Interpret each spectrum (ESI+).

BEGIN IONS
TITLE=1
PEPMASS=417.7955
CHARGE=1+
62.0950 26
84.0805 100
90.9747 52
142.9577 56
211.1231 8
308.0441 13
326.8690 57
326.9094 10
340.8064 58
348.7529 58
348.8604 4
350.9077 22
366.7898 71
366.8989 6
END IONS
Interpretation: Reads as inorganic or metal-containing ion. tR 0.5 min.

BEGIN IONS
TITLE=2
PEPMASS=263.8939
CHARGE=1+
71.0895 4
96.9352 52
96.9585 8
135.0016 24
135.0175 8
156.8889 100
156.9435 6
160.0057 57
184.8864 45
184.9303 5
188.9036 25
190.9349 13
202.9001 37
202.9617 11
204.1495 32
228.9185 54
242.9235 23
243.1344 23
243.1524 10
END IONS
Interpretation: Reads as inorganic or metal-containing ion. tR 0.5 min.

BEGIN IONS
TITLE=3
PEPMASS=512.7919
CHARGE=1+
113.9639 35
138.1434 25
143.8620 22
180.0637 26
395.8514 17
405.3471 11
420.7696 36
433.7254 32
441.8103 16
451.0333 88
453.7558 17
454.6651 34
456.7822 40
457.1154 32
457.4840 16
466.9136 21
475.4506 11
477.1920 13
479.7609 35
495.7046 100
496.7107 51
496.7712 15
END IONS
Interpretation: Reads as inorganic or metal-containing ion. tR 0.6 min.

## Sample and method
Sample origin: Homo sapiens
MS platform: 6540 Q-TOF LC/MS
Time: 16 h
Treatment: IL-12/IL-18 plus anti-CD3/CD28
Material: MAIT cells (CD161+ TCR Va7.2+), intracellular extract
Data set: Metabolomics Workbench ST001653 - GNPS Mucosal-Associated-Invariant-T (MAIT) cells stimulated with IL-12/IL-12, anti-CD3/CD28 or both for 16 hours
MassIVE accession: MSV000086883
